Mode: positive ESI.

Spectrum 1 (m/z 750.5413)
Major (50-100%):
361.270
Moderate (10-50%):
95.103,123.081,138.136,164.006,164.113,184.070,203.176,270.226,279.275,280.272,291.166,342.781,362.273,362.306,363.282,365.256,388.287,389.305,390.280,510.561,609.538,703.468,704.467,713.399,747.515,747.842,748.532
A weak lead: PE O-36:3, C41H78NO7P, [M+Na]+. Estimated probability 0.57. Eluted at 12.5 min.
Peaks:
  609.538: C38H74O3P+
  510.561: C34H72NO+
  390.280: C27H36NO+
  389.305: C25H41O3+
  365.256: C21H35NO4+•
  362.306: C23H40NO2+
  361.270: C21H38NaO3+
  123.081: C8H11O+

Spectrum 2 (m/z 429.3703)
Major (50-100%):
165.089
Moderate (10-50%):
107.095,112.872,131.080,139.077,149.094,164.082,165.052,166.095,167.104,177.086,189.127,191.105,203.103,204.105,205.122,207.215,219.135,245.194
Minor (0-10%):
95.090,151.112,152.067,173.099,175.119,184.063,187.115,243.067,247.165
Best ion formula, uncertain: C29H49O2+. Some main peaks are unassigned, so the spectrum may be mixed. Eluted at 10.5 min.

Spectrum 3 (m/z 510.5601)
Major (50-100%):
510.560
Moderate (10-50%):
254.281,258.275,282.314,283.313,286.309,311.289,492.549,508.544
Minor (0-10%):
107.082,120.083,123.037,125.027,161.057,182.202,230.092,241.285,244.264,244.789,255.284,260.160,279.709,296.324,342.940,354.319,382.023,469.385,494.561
Best ion formula, uncertain: C34H72NO+. Eluted at 9.9 min.

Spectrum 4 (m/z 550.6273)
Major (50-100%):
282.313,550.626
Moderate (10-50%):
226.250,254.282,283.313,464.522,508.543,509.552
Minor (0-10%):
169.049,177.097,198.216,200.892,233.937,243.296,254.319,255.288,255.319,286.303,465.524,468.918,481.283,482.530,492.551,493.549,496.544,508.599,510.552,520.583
Best ion formula, uncertain: C38H80N+. Eluted at 12.5 min.

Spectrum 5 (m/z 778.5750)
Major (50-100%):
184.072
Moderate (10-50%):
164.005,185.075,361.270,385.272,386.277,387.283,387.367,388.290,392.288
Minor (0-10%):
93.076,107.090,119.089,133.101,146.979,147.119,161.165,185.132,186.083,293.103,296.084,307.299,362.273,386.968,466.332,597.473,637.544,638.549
Best ion formula, uncertain: C45H81NO7P+. Eluted at 10.5 min.

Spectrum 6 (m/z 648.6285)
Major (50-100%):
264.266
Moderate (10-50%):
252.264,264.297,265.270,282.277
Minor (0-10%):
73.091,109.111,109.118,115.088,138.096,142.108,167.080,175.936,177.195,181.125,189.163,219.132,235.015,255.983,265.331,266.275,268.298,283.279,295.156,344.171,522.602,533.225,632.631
The ion is C42H82NO3+. Some main peaks are unassigned, so the spectrum may be mixed. Eluted at 12.5 min.

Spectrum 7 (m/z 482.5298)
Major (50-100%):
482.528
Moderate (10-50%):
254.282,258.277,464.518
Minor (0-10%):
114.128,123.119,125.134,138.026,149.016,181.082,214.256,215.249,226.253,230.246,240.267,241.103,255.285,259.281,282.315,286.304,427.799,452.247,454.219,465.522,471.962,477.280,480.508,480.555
Ion C32H68NO+, likely [M+H]+ of C32H67NO; structure open. Eluted at 10.3 min.

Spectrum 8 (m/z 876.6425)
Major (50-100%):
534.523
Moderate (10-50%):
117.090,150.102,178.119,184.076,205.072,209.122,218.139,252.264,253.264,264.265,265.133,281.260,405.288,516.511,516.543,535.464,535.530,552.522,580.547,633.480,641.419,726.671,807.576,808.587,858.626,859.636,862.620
Likely the lipid Hex2Cer 35:1;O2 (C47H89NO13, [M+H]+). Eluted at 10.1 min.

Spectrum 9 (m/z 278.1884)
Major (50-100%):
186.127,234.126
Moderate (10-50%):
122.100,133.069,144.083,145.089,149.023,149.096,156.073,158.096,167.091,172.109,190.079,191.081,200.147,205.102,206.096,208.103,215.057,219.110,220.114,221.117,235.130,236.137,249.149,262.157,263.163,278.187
Best ion formula, uncertain: C20H24N+. Some main peaks are unassigned, so the spectrum may be mixed. Eluted at 12.7 min.

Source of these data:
Species: Homo sapiens
Acquired on: maXis
Preparation in this study: Sputum metabolites extracted with ethyl acetate and methanol; LC-MS/MS on a maXis qTOF; molecular networking in GNPS.
Run details: clinical group: cystic fibrosis; material: sputum
Project: Rapid Response CF94
MassIVE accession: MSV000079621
